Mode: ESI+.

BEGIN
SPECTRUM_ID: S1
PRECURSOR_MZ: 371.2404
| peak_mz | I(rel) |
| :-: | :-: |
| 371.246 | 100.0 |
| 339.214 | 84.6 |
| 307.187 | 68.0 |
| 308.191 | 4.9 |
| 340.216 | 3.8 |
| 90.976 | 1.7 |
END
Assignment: Ranked ion formulas (unconfirmed): C18H36NaO6+ (58% of fragment height). Neutral losses: CH4O to 339.214.

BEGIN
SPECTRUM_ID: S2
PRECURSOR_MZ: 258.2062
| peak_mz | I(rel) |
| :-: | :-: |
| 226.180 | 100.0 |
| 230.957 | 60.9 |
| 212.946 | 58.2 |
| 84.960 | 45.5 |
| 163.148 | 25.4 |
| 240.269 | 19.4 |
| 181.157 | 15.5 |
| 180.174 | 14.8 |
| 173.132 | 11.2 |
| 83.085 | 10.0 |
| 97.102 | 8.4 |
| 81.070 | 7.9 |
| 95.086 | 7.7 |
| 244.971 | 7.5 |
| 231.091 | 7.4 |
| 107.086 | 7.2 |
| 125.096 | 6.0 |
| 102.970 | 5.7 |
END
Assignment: Likely formula C14H27NO3 ([M+H]+, ion C14H28NO3+).

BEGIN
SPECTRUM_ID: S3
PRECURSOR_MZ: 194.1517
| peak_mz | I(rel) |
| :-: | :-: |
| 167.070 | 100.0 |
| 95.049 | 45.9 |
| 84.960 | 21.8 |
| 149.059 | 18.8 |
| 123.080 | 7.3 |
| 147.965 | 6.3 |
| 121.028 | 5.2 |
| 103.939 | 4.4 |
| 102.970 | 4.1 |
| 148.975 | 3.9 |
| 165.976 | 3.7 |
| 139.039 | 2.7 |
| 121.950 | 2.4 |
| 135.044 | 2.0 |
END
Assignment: Not annotated.

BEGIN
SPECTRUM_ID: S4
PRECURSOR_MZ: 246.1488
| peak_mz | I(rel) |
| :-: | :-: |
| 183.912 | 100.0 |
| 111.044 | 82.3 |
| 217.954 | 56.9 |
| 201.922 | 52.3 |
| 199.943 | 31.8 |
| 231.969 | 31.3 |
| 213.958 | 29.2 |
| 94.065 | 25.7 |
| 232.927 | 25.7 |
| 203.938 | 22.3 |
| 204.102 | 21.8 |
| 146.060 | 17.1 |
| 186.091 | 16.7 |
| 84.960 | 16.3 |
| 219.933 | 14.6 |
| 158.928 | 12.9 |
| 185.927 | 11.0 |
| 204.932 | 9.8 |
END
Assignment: Neutral losses: C3H6 to 204.102. Fragments with one fitting formula: 111.044 C6H7O2+, 94.065 C6H8N+.

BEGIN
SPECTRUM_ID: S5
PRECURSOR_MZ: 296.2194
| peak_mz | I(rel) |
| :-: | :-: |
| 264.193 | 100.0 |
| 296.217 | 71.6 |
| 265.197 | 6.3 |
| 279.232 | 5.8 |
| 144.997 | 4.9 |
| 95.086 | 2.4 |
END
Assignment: Neutral losses: CH4O to 264.193.

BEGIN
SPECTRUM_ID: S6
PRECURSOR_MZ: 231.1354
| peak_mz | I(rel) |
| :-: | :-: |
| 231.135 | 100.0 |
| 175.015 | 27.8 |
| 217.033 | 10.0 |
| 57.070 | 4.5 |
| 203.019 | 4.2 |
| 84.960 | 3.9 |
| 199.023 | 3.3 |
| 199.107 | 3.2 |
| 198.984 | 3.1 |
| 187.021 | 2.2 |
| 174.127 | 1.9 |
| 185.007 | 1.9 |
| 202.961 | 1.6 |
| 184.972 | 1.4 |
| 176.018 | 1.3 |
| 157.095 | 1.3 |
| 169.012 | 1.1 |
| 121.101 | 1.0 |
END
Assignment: Fragments with one fitting formula: 174.127 C12H16N+, 57.070 C4H9+.

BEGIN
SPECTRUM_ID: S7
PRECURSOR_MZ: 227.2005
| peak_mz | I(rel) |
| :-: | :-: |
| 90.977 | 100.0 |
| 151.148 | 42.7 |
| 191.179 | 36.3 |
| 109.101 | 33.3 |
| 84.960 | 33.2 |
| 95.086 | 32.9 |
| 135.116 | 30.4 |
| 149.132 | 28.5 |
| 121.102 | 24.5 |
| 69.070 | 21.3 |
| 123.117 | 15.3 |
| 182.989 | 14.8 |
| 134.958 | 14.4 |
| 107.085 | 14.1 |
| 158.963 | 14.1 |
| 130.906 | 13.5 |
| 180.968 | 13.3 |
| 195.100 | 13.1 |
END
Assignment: Likely formula C14H26O2 ([M+H]+, ion C14H27O2+). (p = 0.93).
Peak formulas, by exact mass: 69.070 = C5H9+; 95.086 = C7H11+; 107.085 = C8H11+; 109.101 = C8H13+; 121.102 = C9H13+; 123.117 = C9H15+; 149.132 = C11H17+ (C3H10O2 lost); 151.148 = C11H19+ (C3H8O2 lost); 191.179 = C14H23+ (2 H2O lost)

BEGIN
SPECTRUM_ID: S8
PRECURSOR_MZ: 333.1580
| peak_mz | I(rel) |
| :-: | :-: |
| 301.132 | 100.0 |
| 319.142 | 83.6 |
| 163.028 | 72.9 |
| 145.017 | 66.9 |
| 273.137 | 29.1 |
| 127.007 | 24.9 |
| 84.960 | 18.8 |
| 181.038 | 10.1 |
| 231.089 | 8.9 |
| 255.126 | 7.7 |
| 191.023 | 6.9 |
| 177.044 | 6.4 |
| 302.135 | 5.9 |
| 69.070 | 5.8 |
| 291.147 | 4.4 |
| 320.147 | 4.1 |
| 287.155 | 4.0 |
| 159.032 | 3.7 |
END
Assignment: Likely metal adduct ion. (p = 0.63).

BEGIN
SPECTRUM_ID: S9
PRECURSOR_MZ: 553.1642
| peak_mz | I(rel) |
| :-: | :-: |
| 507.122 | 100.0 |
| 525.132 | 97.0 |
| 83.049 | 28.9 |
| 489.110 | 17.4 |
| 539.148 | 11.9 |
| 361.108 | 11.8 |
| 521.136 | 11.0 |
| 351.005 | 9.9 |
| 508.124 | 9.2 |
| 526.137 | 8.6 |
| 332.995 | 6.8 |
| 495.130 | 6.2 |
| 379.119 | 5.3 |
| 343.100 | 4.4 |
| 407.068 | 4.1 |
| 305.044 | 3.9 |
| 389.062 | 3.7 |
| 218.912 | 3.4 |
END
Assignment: Neutral losses: C2H4 to 525.132, C2H6O to 507.122. Fragments with one fitting formula: 83.049 C5H7O+.

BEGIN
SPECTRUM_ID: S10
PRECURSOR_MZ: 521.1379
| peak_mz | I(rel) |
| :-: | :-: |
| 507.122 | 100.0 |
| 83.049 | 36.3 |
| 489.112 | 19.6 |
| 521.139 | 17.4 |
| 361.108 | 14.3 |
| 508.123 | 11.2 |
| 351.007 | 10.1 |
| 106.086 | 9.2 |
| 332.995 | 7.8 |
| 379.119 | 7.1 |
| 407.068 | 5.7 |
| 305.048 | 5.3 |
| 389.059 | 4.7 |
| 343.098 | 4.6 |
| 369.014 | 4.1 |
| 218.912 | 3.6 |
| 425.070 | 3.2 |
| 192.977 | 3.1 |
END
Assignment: Neutral losses: CH4O to 489.112. Fragments with one fitting formula: 106.086 C4H12NO2+, 83.049 C5H7O+.

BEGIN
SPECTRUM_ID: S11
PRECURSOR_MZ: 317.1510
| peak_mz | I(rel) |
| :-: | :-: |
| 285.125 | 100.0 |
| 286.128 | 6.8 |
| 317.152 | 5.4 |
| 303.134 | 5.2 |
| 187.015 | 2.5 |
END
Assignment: Ranked ion formulas (unconfirmed): C15H26O5P+ (70% of fragment height). Neutral losses: CH4O to 285.125.

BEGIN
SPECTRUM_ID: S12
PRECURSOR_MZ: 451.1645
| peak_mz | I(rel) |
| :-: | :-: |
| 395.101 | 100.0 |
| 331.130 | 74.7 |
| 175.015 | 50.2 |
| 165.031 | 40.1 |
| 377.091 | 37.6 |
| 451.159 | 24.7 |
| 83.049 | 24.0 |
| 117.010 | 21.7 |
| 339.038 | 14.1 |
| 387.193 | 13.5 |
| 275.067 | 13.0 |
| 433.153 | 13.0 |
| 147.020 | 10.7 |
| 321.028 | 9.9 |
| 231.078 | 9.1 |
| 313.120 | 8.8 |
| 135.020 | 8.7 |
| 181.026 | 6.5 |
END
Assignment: Best ion formula, uncertain: C19H33O8P2+. (p = 0.61).
Peak formulas, by exact mass: 83.049 = C5H7O+; 135.020 = C4H8O3P+; 147.020 = C5H8O3P+; 165.031 = C5H10O4P+; 175.015 = C6H8O4P+; 181.026 = C5H10O5P+; 231.078 = C10H16O4P+; 313.120 = C15H22O5P+; 321.028 = C11H15O7P2+; 339.038 = C11H17O8P2+; 377.091 = C15H23O7P2+ (C4H10O lost); 395.101 = C15H25O8P2+ (C4H8 lost); 433.153 = C19H31O7P2+ (H2O lost); 451.159 = C19H33O8P2+ precursor

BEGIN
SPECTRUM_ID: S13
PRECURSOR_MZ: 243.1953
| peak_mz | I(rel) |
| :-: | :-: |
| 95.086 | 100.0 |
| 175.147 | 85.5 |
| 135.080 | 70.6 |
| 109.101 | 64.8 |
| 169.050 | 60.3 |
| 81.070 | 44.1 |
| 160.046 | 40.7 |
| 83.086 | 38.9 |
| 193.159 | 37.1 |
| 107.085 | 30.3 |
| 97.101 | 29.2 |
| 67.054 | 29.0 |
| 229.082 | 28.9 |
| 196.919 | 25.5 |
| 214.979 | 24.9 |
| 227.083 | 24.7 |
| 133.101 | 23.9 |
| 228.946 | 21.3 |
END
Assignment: A weak lead: FA 13:1;O methyl ester, C14H26O3, [M+H]+. (p = 0.51).
Peak formulas, by exact mass: 67.054 = C5H7+; 81.070 = C6H9+; 83.086 = C6H11+; 95.086 = C7H11+; 97.101 = C7H13+; 107.085 = C8H11+; 109.101 = C8H13+; 133.101 = C10H13+; 175.147 = C13H19+ (CH8O3 lost); 193.159 = C13H21O+ (CH6O2 lost)

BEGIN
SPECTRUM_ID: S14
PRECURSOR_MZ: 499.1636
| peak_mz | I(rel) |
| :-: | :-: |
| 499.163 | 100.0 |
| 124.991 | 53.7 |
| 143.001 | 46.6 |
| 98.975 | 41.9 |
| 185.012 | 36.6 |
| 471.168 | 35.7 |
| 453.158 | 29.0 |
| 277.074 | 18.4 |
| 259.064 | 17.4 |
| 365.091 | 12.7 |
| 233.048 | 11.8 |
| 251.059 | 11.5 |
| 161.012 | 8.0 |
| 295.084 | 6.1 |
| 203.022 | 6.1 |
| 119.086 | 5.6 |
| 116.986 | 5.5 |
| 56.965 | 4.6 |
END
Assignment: Neutral losses: CO to 471.168, CH2O2 to 453.158. Fragments with one fitting formula: 119.086 C9H11+.

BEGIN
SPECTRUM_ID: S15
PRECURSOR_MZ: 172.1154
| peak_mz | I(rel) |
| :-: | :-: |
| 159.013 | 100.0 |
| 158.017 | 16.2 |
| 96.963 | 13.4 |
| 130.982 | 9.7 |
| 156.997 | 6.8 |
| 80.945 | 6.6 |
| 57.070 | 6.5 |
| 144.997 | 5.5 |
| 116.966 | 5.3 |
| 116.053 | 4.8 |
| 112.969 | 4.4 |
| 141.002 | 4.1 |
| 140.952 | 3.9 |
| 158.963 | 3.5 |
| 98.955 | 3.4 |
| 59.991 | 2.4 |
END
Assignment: Best ion formula, uncertain: C9H18NS+. This spectrum alone may not be enough to confirm it. Some main peaks are unassigned, so the spectrum may be mixed.

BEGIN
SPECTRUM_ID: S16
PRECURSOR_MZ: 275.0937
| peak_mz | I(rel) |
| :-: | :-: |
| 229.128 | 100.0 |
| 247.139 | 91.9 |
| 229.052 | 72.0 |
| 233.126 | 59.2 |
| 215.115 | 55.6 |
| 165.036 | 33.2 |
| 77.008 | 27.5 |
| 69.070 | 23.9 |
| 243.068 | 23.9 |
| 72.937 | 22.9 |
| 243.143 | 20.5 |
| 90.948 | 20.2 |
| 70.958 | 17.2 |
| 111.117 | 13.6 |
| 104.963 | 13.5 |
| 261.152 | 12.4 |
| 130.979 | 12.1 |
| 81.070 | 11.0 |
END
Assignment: Neutral losses: CH4O to 243.068, C2H6O to 229.052. Fragments with one fitting formula: 111.117 C8H15+, 81.070 C6H9+, 69.070 C5H9+.

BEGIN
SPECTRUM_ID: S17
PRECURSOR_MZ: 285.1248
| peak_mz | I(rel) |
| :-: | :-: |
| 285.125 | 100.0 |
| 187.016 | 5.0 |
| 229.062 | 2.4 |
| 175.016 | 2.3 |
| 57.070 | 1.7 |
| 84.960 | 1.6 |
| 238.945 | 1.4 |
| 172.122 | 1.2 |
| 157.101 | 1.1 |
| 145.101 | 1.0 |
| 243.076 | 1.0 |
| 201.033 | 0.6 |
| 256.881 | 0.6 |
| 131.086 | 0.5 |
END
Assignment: Neutral losses: C4H8 to 229.062. Fragments with one fitting formula: 157.101 C12H13+, 145.101 C11H13+, 57.070 C4H9+.

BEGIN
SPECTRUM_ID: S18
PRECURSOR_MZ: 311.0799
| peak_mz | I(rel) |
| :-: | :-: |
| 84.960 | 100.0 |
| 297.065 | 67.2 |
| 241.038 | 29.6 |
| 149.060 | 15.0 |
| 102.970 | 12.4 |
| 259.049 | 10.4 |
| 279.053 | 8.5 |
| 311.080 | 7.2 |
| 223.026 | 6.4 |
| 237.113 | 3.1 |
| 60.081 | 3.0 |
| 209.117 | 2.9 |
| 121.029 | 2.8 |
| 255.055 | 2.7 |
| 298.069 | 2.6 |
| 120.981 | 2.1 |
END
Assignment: Probably not a sample metabolite as such: calcium adduct ion, CaC13H19O6+. (p = 0.69).

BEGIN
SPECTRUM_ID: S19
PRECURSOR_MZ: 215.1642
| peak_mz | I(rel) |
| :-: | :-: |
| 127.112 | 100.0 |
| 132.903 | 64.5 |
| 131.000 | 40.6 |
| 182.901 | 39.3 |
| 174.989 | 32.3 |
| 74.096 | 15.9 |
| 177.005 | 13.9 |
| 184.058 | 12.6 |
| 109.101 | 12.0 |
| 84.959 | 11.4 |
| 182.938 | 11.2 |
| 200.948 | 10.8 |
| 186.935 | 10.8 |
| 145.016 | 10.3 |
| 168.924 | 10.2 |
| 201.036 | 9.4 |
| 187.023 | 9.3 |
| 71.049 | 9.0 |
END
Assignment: Likely formula C12H22O3 ([M+H]+, ion C12H23O3+).

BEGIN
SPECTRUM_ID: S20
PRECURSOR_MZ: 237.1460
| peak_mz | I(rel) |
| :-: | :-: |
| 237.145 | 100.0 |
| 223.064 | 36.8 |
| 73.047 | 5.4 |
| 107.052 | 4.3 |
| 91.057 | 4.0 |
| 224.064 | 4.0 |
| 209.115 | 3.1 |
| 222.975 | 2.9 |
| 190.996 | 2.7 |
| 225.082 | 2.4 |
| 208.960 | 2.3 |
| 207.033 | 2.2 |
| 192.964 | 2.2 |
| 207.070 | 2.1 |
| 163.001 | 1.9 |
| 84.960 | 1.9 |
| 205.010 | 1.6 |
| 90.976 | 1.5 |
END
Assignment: Likely siloxane background ion. (p = 0.95).

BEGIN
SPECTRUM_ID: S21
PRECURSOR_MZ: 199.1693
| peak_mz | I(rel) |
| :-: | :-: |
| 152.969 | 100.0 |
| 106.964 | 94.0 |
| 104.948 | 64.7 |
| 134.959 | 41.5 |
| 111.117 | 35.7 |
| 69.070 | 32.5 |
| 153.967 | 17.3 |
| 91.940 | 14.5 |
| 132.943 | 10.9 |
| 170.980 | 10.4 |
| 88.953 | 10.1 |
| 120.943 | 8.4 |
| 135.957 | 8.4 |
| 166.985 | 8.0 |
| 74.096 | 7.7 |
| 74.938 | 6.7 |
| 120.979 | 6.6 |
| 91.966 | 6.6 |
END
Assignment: Best ion formula, uncertain: C12H23O2+. This spectrum alone may not be enough to confirm it. Some main peaks are unassigned, so the spectrum may be mixed.

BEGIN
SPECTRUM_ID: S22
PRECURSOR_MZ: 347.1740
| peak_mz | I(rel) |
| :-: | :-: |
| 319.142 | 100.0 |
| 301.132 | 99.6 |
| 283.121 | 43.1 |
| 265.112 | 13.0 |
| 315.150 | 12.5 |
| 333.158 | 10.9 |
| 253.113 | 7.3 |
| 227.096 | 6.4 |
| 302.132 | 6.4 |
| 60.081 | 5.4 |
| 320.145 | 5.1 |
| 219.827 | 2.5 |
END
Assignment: Neutral losses: C2H4 to 319.142, C2H6O to 301.132.

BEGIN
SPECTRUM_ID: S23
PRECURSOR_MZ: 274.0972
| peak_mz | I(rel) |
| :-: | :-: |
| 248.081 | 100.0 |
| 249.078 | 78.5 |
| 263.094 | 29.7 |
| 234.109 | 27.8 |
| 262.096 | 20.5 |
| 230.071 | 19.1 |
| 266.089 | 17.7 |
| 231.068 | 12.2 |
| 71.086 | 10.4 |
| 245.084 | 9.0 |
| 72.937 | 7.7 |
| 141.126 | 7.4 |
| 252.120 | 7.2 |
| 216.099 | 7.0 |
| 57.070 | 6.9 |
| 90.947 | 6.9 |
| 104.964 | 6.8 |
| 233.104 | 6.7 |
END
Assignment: Probably not a sample metabolite as such: iron adduct ion, FeC10H22N2O3+. (p = 0.83).

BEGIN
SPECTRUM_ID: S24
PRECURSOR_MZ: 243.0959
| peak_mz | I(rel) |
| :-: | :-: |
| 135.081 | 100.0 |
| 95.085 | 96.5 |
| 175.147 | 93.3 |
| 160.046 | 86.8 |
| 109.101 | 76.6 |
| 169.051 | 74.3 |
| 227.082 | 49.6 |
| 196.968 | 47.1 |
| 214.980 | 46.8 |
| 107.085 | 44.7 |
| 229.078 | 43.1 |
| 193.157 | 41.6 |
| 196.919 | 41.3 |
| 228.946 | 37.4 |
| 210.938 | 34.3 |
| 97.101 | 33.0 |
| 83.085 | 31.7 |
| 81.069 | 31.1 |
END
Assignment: Fragments with one fitting formula: 83.085 C6H11+, 81.069 C6H9+.

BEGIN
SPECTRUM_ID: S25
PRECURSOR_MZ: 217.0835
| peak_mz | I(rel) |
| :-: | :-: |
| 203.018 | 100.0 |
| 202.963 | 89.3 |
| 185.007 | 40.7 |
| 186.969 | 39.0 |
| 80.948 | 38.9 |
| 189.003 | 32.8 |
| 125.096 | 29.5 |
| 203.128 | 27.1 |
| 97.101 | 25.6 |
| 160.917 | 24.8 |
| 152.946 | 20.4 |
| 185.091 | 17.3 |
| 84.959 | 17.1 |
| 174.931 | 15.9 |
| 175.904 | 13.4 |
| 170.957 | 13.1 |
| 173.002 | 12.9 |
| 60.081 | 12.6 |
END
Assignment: Fragments with one fitting formula: 125.096 C8H13O+, 97.101 C7H13+, 60.081 C3H10N+.
